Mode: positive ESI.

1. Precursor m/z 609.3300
89.059: 26
124.077: 14
133.085: 30
177.113: 31
180.102: 75 "C10H14NO2+"
181.107: 9
199.128: 10
221.139: 18
303.171: 100
304.172: 20
358.174: 15 "C19H24N3O4+"
359.178: 9
480.211: 21 "C26H30N3O6+"
481.214: 9
484.243: 16 "C26H34N3O6+"
606.329: 42
607.332: 26
609.330: 41 "C33H45N4O7+ precursor"
ID: Ion C33H45N4O7+, likely [M+H]+ of C33H44N4O7; structure open. Likely class: Tetrapyrroles and derivatives. Observed at 3.9 min.

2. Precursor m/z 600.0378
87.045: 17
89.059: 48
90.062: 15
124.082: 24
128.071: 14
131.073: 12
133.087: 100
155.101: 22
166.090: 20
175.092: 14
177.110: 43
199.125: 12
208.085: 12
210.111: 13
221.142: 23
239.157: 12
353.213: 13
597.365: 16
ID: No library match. No formula scored well. Observed at 4.0 min.

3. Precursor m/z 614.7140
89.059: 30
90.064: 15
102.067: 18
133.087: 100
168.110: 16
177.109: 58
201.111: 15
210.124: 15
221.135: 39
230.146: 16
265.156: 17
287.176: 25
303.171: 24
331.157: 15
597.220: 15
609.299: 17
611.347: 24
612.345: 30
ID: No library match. No formula scored well. By mass alone: 89.059 C4H9O2+. Observed at 4.0 min.

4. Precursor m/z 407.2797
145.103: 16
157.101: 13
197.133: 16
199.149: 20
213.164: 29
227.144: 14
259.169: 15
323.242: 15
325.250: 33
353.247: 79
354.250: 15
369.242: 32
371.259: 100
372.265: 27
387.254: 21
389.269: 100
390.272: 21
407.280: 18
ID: Tentatively 3-alpha-7-beta-12-keto, CC(CCC(=O)O)C1CCC2C3C(O)CC4CC(O)CCC4(C)C3CC(=O)C12C (C24H38O5, [M+H]+). Observed at 4.0 min.

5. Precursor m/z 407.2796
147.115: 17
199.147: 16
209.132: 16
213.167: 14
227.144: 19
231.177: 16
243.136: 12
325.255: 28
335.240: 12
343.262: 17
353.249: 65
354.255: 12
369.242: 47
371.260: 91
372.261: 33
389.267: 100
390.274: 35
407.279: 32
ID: The ion is C24H39O5+. A better scan would help confirm this. Observed at 4.0 min.

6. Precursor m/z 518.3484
82.066: 5 "C5H8N+"
89.060: 4
128.071: 74 "C6H10NO2+"
130.086: 55 "C6H12NO2+"
131.085: 6 "C10H11+"
133.090: 4
166.090: 3
265.167: 3
283.118: 8
371.259: 4
470.336: 7
471.329: 10
472.338: 9
475.185: 3
515.931: 3
516.219: 3
516.331: 100
518.348: 53 "C30H48NO6+ precursor"
ID: Best ion formula, uncertain: C30H48NO6+. A better scan would help confirm this. Observed at 4.0 min.

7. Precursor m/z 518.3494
87.044: 3
102.066: 4
107.045: 3
128.070: 62 "C6H10NO2+"
129.072: 4
130.086: 48 "C6H12NO2+"
133.087: 4
144.076: 4
177.112: 4
221.137: 3
232.120: 3
470.330: 8
471.333: 8
472.344: 5
473.343: 4
503.385: 4
516.332: 100
518.347: 70 "C30H48NO6+ precursor"
ID: Best ion formula, uncertain: C30H48NO6+. A better scan would help confirm this. Observed at 4.0 min.

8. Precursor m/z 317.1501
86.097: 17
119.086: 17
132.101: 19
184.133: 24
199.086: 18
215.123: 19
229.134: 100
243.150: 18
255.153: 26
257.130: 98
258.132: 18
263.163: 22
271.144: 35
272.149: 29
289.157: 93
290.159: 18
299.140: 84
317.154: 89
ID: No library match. No formula scored well. Losses from the precursor: H2O to 299.140, CH2O2 to 271.144. By mass alone: 132.101 C6H14NO2+, 119.086 C9H11+. Observed at 4.0 min.

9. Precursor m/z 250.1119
130.045: 3
134.046: 17 "C5H4N5+"
140.103: 2
150.000: 2
161.131: 2
165.023: 9 "C6H5N4S+ (C5H11N lost)"
166.067: 3 "C9H12NS+ (C2H4N4 lost)"
181.778: 3
182.050: 63 "C6H8N5S+ (C5H8 lost)"
182.176: 2
183.053: 9
189.128: 3
194.050: 4 "C7H8N5S+ (C4H8 lost)"
206.155: 2
206.182: 3
212.076: 4
220.281: 4
250.111: 100 "C11H16N5S+ precursor"
ID: Ion C11H16N5S+, likely [M+H]+ of C11H15N5S; structure open. A better scan would help confirm this. Observed at 4.0 min.
Ranked candidates for C11H15N5S [M+H]+: N-(3-methylbut-2-enyl)-2-methylsulfanyl-7H-purin-6-amine, CSc1nc(NCC=C(C)C)c2[nH]cnc2n1: 0.17 | not listed: 0.83

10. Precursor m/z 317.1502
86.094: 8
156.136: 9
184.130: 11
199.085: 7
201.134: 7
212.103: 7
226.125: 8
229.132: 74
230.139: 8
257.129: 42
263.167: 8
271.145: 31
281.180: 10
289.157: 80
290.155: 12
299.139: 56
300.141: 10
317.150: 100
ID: The ion is C17H21N2O4+. A better scan would help confirm this. Observed at 4.0 min.

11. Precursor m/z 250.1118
88.017: 2
92.973: 3
134.045: 7
149.063: 2
165.025: 4
167.027: 6
182.049: 82 "C6H8N5S+ (C5H8 lost)"
183.048: 6
194.051: 9
219.876: 2
228.092: 3
237.911: 2
250.112: 100 "C11H16N5S+ precursor"
ID: Ion C11H16N5S+, likely [M+H]+ of C11H15N5S; structure open. A better scan would help confirm this. Observed at 4.0 min.
Ranked candidates for C11H15N5S [M+H]+: N-(3-methylbut-2-enyl)-2-methylsulfanyl-7H-purin-6-amine, CSc1nc(NCC=C(C)C)c2[nH]cnc2n1: 0.17 | not listed: 0.83

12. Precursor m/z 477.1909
88.035: 5
89.060: 8
164.100: 5
253.068: 5
254.078: 6
283.120: 31 "C17H17NO3+•"
311.148: 19 "C9H23N6O4S+"
312.154: 11 "C14H22N3O5+"
365.092: 9 "C18H15N5O2S+•"
392.125: 6 "C16H20N6O4S+•"
393.123: 6 "C20H19N5O2S+•"
418.150: 6
419.153: 5
435.182: 28
436.196: 6
459.154: 5
475.214: 5
477.189: 100 "C21H29N6O5S+ precursor"
ID: Best ion formula, uncertain: C21H29N6O5S+. Observed at 4.0 min.
Ranked candidates for C21H28N6O5S [M+H]+: CCCc1nc(C)c2c(=O)[nH]c(-c3cc(S(=O)(=O)NCCNC(C)=O)ccc3OCC)nn12 (in silico): 0.20 | not listed: 0.80

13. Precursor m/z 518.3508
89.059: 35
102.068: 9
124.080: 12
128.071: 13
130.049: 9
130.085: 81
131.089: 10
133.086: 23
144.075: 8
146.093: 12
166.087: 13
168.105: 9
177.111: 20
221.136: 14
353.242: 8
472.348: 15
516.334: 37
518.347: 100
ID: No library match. No formula scored well. By mass alone: 133.086 C6H13O3+, 128.071 C6H10NO2+. Observed at 4.0 min.

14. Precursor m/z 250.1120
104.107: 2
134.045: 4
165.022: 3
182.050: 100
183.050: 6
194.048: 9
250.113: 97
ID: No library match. No formula scored well. Losses from the precursor: C5H8 to 182.050. Observed at 4.0 min.

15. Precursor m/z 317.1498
199.082: 8
201.142: 8
213.102: 14 "C13H13N2O+"
214.107: 9 "C10H16NO4+"
227.120: 8
229.134: 100 "C14H17N2O+ (C3H4O3 lost)"
230.138: 9
243.145: 8
255.152: 10
257.128: 84 "C15H17N2O2+ (C2H4O2 lost)"
258.133: 9
261.156: 7
271.142: 21
272.143: 16
289.155: 58
290.157: 13
299.139: 39 "C17H19N2O3+ (H2O lost)"
317.149: 64 "C17H21N2O4+ precursor"
ID: Ion C17H21N2O4+, likely [M+H]+ of C17H20N2O4; structure open. Likely class: Tetrapyrroles and derivatives. Observed at 4.1 min.
Ranked candidates for C17H20N2O4 [M+H]+: CCC1=C(C)C(=O)NC1=Cc1[nH]c(C=O)c(CCC(=O)O)c1C (in silico): 0.11 | CCC1=C(C)C(=Cc2[nH]c(C=O)c(CCC(=O)O)c2C)NC1=O (in silico): 0.05 | not listed: 0.84

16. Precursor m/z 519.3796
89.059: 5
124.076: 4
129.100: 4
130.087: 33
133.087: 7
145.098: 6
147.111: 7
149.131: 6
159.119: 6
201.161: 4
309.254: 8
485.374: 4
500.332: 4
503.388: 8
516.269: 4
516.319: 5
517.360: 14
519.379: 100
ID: Best ion formula, uncertain: C30H51N2O5+. Observed at 4.1 min.

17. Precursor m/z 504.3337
114.054: 100 "C5H8NO2+"
116.070: 19 "C5H10NO2+"
209.136: 5
232.125: 5
283.120: 6
311.149: 5 "C16H23O6+"
438.299: 5 "C28H40NO3+ (CH6O3 lost)"
458.322: 6
459.337: 6
468.207: 4
486.284: 5
486.320: 7 "C29H44NO5+ (H2O lost)"
501.221: 5
501.302: 4
502.231: 5
502.267: 6
502.319: 62
504.332: 82 "C29H46NO6+ precursor"
ID: Best ion formula, uncertain: C29H46NO6+. A better scan would help confirm this. Observed at 4.1 min.

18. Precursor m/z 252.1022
79.054: 2
95.084: 2
107.049: 79 "C7H7O+"
108.051: 3
110.103: 3
118.065: 16 "C8H8N+"
134.087: 2
143.087: 4
143.972: 3
145.903: 2
146.060: 100 "C9H8NO+"
175.021: 2
198.062: 2
198.123: 2
212.887: 2
215.148: 3
245.924: 2
252.102: 88 "C16H14NO2+ precursor"
ID: Ion C16H14NO2+, likely [M+H]+ of C16H13NO2; structure open. Observed at 4.1 min.
Ranked candidates for C16H13NO2 [M+H]+: 1-[(4-hydroxyphenyl)methyl]indole-3-carbaldehyde, O=Cc1cn(Cc2ccc(O)cc2)c2ccccc12: 0.18 | not listed: 0.82

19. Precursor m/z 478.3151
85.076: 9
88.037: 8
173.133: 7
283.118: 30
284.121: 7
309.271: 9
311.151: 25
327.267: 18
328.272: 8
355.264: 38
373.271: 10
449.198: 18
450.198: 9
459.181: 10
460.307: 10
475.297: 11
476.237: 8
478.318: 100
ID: Best ion formula, uncertain: C27H44NO6+. A better scan would help confirm this. Observed at 4.1 min.

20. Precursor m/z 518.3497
128.070: 20 "C6H10NO2+"
130.085: 71 "C6H12NO2+"
131.089: 6
147.116: 5 "C11H15+"
193.120: 2
309.261: 3
373.276: 3
388.290: 3
454.325: 3
470.329: 2
472.342: 13 "C29H46NO4+ (CH2O2 lost)"
473.339: 3
474.355: 3
499.327: 3
502.319: 4
515.287: 4
516.330: 33
518.349: 100 "C30H48NO6+ precursor"
ID: Best ion formula, uncertain: C30H48NO6+. A better scan would help confirm this. Observed at 4.2 min.

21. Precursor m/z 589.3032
89.059: 22
124.081: 15
133.086: 18
177.111: 10
221.137: 12
332.175: 11 "C21H22N3O+"
333.184: 13 "C23H25O2+"
346.192: 25 "C24H26O2+•"
348.210: 14
405.212: 10 "C20H29N4O5+"
406.214: 18
421.233: 10 "C22H33N2O6+"
464.215: 47
465.222: 34
466.226: 12
587.270: 10
587.290: 12
589.302: 100 "C33H41N4O6+ precursor"
ID: Best ion formula, uncertain: C33H41N4O6+. Likely class: Tetrapyrroles and derivatives. A better scan would help confirm this. Observed at 4.2 min.

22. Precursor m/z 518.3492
84.080: 5 "C5H10N+"
88.038: 3
128.070: 15 "C6H10NO2+"
129.103: 3
130.086: 55 "C6H12NO2+"
131.085: 3 "C10H11+"
133.100: 3
145.100: 4 "C11H13+"
147.110: 7
309.259: 3
355.264: 3
452.278: 4 "C28H38NO4+ (C2H10O2 lost)"
470.283: 4
472.339: 7
473.354: 3
501.365: 5
516.330: 14
518.347: 100 "C30H48NO6+ precursor"
ID: Best ion formula, uncertain: C30H48NO6+. A better scan would help confirm this. Observed at 4.2 min.

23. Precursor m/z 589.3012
299.139: 12 "C17H19N2O3+"
301.155: 8 "C17H21N2O3+"
333.184: 15 "C23H25O2+"
346.190: 48 "C22H24N3O+"
347.196: 15
348.210: 14
349.206: 6 "C14H29N4O6+"
392.196: 11 "C23H26N3O3+"
406.214: 15
407.215: 8
421.235: 6 "C25H31N3O3+•"
447.214: 9 "C26H29N3O4+•"
464.219: 52 "C28H32O6+•"
465.225: 53
466.231: 26 "C26H32N3O5+"
467.231: 12
539.548: 6
589.303: 100 "C33H41N4O6+ precursor"
ID: Ion C33H41N4O6+, likely [M+H]+ of C33H40N4O6; structure open. Likely class: Tetrapyrroles and derivatives. Observed at 4.2 min.
Ranked candidates for C33H40N4O6 [M+H]+: CC=C1C(=CC2=NC(=Cc3[nH]c(CC4NC(=O)C(CC)=C4C)c(C)c3CCC(=O)O)C(CCC(=O)O)=C2C)NC(=O)C1C (in silico): 0.13 | not listed: 0.87

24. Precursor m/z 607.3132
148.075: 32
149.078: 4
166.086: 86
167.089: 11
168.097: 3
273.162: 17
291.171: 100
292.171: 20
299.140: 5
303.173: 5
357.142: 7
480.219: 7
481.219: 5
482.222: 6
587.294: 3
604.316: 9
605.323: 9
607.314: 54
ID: Best ion formula, uncertain: C33H43N4O7+. Observed at 4.2 min.

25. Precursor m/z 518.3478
88.038: 4 "C3H6NO2+"
89.060: 5
124.082: 4
128.070: 26 "C6H10NO2+"
129.072: 6
130.086: 72 "C6H12NO2+"
131.089: 9
133.100: 4
146.095: 3
168.107: 3
199.146: 4
225.161: 3
325.263: 4
472.344: 21
473.345: 5
516.310: 4
516.338: 4
518.347: 100 "C30H48NO6+ precursor"
ID: Best ion formula, uncertain: C30H48NO6+. Observed at 4.2 min.

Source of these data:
Species: Homo sapiens
Mass spectrometer: maXis
Study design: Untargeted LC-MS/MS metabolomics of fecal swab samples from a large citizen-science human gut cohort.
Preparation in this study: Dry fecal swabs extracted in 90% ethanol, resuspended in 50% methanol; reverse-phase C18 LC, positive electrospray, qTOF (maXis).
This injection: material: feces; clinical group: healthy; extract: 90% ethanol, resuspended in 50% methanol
Project: AmericanGut3K dataset
